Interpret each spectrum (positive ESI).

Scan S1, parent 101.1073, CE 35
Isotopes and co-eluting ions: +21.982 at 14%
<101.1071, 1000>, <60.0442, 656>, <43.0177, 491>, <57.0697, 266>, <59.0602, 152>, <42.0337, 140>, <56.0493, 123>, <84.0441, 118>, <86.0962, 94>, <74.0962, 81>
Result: C5H13N2+; most likely C5H12N2 as [M+H]+. No structure assigned. Retention time: 494 s.

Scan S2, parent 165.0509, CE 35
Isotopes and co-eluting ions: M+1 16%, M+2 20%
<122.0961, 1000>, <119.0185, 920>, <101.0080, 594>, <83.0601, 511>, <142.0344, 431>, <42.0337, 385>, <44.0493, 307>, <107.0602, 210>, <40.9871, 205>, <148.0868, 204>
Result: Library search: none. Formula: undetermined. Retention time: 494 s.

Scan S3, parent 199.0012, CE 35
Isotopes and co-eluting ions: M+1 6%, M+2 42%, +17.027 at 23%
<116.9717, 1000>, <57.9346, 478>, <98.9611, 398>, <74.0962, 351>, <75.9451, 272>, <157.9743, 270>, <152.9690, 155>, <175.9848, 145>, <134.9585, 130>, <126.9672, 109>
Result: Likely inorganic or metal-containing ion. Retention time: 495 s.

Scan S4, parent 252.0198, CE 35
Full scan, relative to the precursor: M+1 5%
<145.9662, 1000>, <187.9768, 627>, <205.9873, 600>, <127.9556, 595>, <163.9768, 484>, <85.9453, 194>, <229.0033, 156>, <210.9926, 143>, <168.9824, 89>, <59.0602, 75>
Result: Likely inorganic or metal-containing ion. Retention time: 495 s.

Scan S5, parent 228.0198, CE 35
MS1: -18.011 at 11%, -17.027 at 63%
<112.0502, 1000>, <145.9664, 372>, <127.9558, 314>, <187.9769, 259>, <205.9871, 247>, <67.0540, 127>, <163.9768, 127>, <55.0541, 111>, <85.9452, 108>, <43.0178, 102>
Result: Likely inorganic or metal-containing ion. A better scan would help confirm this. Retention time: 495 s.

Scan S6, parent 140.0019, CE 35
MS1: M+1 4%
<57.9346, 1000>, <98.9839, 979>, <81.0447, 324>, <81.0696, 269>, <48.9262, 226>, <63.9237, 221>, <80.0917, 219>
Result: Likely inorganic or metal-containing ion. Retention time: 495 s.

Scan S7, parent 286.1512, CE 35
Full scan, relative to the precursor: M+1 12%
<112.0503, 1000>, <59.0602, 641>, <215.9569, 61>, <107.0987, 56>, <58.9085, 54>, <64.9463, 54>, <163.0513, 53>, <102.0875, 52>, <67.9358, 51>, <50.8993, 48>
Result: Best ion formula, uncertain: C11H20N5O4+. Retention time: 495 s.
Annotated peaks: m/z 59.0602 C2H7N2+ | m/z 112.0503 C4H6N3O+

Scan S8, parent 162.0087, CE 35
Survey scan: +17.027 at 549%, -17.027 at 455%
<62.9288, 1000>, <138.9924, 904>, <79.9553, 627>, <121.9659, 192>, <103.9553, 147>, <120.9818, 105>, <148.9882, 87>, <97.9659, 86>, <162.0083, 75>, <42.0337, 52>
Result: Likely inorganic or metal-containing ion. Retention time: 496 s.

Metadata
Species: Homo sapiens
MS platform: Thermo Orbitrap Fusion Lumos Tribrid
Health: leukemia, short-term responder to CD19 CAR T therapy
Treatment: untreated control
Material: CAR-T cells
Method: HILIC positive mode
Sample metadata: outcome: Short term responders
Title: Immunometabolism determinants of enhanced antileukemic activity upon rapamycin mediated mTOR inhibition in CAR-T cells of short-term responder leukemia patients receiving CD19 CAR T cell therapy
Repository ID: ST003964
